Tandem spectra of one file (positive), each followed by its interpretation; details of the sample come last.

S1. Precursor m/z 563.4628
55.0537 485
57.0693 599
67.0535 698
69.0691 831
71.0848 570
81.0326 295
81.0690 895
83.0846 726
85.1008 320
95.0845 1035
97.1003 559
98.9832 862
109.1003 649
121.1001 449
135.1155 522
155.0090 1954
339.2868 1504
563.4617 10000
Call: Best ion formula, uncertain: C35H63O5+. A better scan would help confirm this. RT = 16.4 min.
Peaks: 55.0537 = C4H7+ | 57.0693 = C4H9+ | 67.0535 = C5H7+ | 69.0691 = C5H9+ | 71.0848 = C5H11+ | 81.0326 = C5H5O+ | 81.0690 = C6H9+ | 83.0846 = C6H11+ | 85.1008 = C6H13+ | 95.0845 = C7H11+ | 97.1003 = C7H13+ | 109.1003 = C8H13+ | 121.1001 = C9H13+ | 135.1155 = C10H15+ | 339.2868 = C21H39O3+ | 563.4617 = precursor

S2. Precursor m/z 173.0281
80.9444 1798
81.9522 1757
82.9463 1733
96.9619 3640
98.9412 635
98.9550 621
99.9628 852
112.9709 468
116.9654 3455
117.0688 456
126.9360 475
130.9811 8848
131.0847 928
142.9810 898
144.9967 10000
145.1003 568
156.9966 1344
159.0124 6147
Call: Likely inorganic or metal-containing ion. A better scan would help confirm this. RT = 16.2 min

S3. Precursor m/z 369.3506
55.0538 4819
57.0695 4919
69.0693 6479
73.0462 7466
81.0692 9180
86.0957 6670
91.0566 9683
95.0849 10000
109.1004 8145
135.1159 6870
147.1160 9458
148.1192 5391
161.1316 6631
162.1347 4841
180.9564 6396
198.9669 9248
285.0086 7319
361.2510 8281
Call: Small ions: 161.1316 C12H17+, 147.1160 C11H15+, 135.1159 C10H15+, 109.1004 C8H13+, 95.0849 C7H11+, 86.0957 C5H12N+, 81.0692 C6H9+, 69.0693 C5H9+, 57.0695 C4H9+, 55.0538 C4H7+. RT = 16.3 min

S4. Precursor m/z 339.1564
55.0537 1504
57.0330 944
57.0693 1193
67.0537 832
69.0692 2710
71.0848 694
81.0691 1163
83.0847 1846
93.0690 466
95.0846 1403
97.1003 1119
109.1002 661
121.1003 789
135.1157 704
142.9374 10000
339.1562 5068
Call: Small ions: 135.1157 C10H15+, 121.1003 C9H13+, 109.1002 C8H13+, 97.1003 C7H13+, 95.0846 C7H11+, 83.0847 C6H11+, 81.0691 C6H9+, 71.0848 C5H11+, 69.0692 C5H9+, 67.0537 C5H7+, 57.0693 C4H9+, 57.0330 C3H5O+, 55.0537 C4H7+. Candidate ion formulas, none certain: C15H32O2PS2+ 0.12. RT = 16.2 min

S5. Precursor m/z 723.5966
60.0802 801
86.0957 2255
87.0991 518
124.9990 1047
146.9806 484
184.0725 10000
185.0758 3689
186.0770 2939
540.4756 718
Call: Small ions: 86.0957 C5H12N+, 60.0802 C3H10N+. RT = 16.3 min

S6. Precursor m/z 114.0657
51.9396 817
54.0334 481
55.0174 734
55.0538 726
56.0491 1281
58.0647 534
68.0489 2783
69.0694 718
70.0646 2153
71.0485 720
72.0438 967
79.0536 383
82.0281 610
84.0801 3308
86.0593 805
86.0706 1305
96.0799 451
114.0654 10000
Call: Ion C4H8N3O+, likely [M+H]+ of C4H7N3O; structure open. RT = 16.3 min

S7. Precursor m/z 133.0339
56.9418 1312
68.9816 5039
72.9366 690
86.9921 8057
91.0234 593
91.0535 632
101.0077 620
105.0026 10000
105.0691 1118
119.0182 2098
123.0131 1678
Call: Reads as magnesium adduct ion (MgC3H9O4+). RT = 16.4 min

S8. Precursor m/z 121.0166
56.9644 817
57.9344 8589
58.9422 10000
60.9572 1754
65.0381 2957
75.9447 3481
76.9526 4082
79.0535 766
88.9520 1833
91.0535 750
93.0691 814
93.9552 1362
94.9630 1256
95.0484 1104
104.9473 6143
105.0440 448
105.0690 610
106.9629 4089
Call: Likely inorganic or metal-containing ion. RT = 16.3 min

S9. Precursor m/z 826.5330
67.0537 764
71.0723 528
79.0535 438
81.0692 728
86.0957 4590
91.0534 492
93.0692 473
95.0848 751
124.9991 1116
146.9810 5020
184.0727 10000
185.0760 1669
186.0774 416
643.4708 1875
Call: Best ion formula, uncertain: C46H78NNaO8P+. Class: Glycerophospholipids. RT = 16.4 min.
Peaks: 67.0537 = C5H7+ | 79.0535 = C6H7+ | 81.0692 = C6H9+ | 86.0957 = C5H12N+ | 91.0534 = C7H7+ | 93.0692 = C7H9+ | 95.0848 = C7H11+ | 146.9810 = C2H5NaO4P+

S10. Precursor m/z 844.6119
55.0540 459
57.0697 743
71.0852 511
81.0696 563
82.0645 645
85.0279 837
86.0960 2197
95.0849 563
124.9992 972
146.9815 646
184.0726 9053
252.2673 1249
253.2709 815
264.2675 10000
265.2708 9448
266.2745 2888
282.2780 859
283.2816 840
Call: Small ions: 95.0849 C7H11+, 86.0960 C5H12N+, 85.0279 C4H5O2+, 82.0645 C5H8N+, 81.0696 C6H9+, 71.0852 C5H11+, 57.0697 C4H9+. RT = 16.3 min

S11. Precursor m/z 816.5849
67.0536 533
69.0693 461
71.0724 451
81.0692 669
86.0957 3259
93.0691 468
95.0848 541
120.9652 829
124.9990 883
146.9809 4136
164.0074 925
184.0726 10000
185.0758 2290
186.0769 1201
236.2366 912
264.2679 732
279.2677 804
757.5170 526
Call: Best ion formula, uncertain: C46H84NNaO7P+. Class: Glycerophospholipids. RT = 16.3 min.
Peaks: 67.0536 = C5H7+ | 69.0693 = C5H9+ | 81.0692 = C6H9+ | 86.0957 = C5H12N+ | 93.0691 = C7H9+ | 95.0848 = C7H11+ | 146.9809 = C2H5NaO4P+ | 164.0074 = C2H8NNaO4P+ | 236.2366 = C16H30N+

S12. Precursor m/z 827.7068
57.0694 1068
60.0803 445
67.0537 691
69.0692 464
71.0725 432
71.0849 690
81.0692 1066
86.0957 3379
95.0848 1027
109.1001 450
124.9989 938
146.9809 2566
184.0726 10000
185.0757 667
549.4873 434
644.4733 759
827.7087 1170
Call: Small ions: 95.0848 C7H11+, 86.0957 C5H12N+, 81.0692 C6H9+, 71.0849 C5H11+, 67.0537 C5H7+, 57.0694 C4H9+. RT = 16.3 min

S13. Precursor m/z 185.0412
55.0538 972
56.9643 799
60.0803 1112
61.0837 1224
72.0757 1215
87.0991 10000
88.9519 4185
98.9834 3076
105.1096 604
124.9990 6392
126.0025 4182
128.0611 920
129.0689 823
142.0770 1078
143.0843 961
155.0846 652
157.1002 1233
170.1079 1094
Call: Best ion formula, uncertain: C6H10NaO5+. This spectrum alone may not be enough to confirm it. Much of the strong signal is not assigned to this ion. RT = 16.4 min

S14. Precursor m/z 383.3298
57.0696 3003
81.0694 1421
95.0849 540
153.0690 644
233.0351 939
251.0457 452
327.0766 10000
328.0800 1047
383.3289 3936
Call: Ion C27H43O+, likely [M+H]+ of C27H42O; structure open. Much of the strong signal is not assigned to this ion. RT = 16.2 min

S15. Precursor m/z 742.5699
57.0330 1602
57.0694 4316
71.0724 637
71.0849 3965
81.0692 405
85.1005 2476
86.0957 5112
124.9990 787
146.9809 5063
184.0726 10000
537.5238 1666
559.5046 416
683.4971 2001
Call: Best ion formula, uncertain: C40H82NNaO7P+. RT = 16.3 min.
Peaks: 57.0330 = C3H5O+ | 57.0694 = C4H9+ | 71.0849 = C5H11+ | 81.0692 = C6H9+ | 85.1005 = C6H13+ | 86.0957 = C5H12N+ | 146.9809 = C2H5NaO4P+ | 537.5238 = C38H67N+• | 559.5046 = C37H67O3+ (loss of C3H15NNaO4P)

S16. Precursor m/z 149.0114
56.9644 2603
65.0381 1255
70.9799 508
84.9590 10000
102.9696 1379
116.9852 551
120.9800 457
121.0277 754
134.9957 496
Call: Reads as calcium adduct ion (CaC3H9O4+). A better scan would help confirm this. RT = 16.3 min

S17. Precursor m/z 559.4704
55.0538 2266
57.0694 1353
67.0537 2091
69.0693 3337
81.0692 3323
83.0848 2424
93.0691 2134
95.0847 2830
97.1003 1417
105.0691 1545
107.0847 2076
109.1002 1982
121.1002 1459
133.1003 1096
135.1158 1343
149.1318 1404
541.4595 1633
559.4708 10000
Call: Best ion formula, uncertain: C36H63O4+. A better scan would help confirm this. RT = 16.2 min.
Peaks: 55.0538 = C4H7+ | 57.0694 = C4H9+ | 67.0537 = C5H7+ | 69.0693 = C5H9+ | 81.0692 = C6H9+ | 83.0848 = C6H11+ | 93.0691 = C7H9+ | 95.0847 = C7H11+ | 97.1003 = C7H13+ | 105.0691 = C8H9+ | 107.0847 = C8H11+ | 109.1002 = C8H13+ | 121.1002 = C9H13+ | 133.1003 = C10H13+ | 135.1158 = C10H15+ | 149.1318 = C11H17+ | 559.4708 = precursor

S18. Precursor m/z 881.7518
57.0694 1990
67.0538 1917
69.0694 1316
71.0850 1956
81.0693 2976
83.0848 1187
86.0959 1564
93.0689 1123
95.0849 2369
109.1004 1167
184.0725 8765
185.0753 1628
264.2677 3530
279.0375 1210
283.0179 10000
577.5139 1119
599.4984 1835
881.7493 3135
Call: Small ions: 109.1004 C8H13+, 95.0849 C7H11+, 93.0689 C7H9+, 86.0959 C5H12N+, 83.0848 C6H11+, 81.0693 C6H9+, 71.0850 C5H11+, 69.0694 C5H9+, 67.0538 C5H7+, 57.0694 C4H9+. RT = 16.2 min

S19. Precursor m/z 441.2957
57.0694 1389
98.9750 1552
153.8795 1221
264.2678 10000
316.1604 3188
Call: Best ion formula, uncertain: C26H42NaO4+. A better scan would help confirm this. RT = 16.2 min

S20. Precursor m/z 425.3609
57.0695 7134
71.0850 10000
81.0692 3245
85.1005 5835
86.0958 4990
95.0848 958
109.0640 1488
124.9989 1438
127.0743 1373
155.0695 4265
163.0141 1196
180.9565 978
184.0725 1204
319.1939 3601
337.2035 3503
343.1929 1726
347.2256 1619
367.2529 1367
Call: Small ions: 155.0695 C8H11O3+, 127.0743 C7H11O2+, 109.0640 C7H9O+, 95.0848 C7H11+, 86.0958 C5H12N+, 85.1005 C6H13+, 81.0692 C6H9+, 71.0850 C5H11+, 57.0695 C4H9+. RT = 16.4 min

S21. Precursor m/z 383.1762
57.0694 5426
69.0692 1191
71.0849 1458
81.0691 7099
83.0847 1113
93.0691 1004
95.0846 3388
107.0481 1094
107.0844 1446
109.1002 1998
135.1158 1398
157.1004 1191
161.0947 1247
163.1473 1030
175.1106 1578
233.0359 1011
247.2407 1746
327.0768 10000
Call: Small ions: 163.1473 C12H19+, 157.1004 C12H13+, 135.1158 C10H15+, 109.1002 C8H13+, 107.0844 C8H11+, 107.0481 C7H7O+, 95.0846 C7H11+, 93.0691 C7H9+, 83.0847 C6H11+, 81.0691 C6H9+, 71.0849 C5H11+, 69.0692 C5H9+, 57.0694 C4H9+. RT = 16.2 min

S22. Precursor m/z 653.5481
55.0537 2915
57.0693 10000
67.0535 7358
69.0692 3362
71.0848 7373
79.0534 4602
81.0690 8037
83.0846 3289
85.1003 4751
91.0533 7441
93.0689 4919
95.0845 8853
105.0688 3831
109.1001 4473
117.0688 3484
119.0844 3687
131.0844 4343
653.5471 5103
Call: Ion C43H73O4+, likely [M+H-H2O]+ of C43H74O5; structure open. Class: Glycerolipids. RT = 16.3 min.
Peaks: 55.0537 = C4H7+ | 57.0693 = C4H9+ | 67.0535 = C5H7+ | 69.0692 = C5H9+ | 71.0848 = C5H11+ | 79.0534 = C6H7+ | 81.0690 = C6H9+ | 83.0846 = C6H11+ | 85.1003 = C6H13+ | 91.0533 = C7H7+ | 93.0689 = C7H9+ | 95.0845 = C7H11+ | 105.0688 = C8H9+ | 109.1001 = C8H13+ | 117.0688 = C9H9+ | 119.0844 = C9H11+ | 131.0844 = C10H11+ | 653.5471 = precursor

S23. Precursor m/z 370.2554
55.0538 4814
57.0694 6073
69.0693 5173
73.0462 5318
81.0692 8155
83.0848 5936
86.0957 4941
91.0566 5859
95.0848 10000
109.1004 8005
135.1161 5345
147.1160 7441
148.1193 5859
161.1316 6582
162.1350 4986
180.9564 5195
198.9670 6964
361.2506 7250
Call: Small ions: 161.1316 C12H17+, 147.1160 C11H15+, 135.1161 C10H15+, 109.1004 C8H13+, 95.0848 C7H11+, 86.0957 C5H12N+, 83.0848 C6H11+, 81.0692 C6H9+, 69.0693 C5H9+, 57.0694 C4H9+, 55.0538 C4H7+. RT = 16.4 min

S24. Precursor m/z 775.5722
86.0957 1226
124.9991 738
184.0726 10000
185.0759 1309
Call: Ion C45H80N2O6P+, likely [M+H]+ of C45H79N2O6P; structure open. RT = 16.3 min.
Peaks: 86.0957 = C5H12N+ | 124.9991 = C2H6O4P+ | 184.0726 = C5H15NO4P+

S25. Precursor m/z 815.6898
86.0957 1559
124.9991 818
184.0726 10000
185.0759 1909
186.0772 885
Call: Probably SM 42:2;O2, C47H93N2O6P, as [M+H]+. What was isolated is the M+2 isotope of that ion. RT = 16.3 min

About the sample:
Organism or sample type: Homo sapiens
MS platform: Orbitrap Fusion Lumos
Preparation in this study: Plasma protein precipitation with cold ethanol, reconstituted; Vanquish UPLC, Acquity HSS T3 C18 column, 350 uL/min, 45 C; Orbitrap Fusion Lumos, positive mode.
Method: C18 HSS T3, positive mode
Material: plasma (NIST RM 8231 suite)
Group: suite 2 material C
Extract: cold ethanol protein precipitation
Data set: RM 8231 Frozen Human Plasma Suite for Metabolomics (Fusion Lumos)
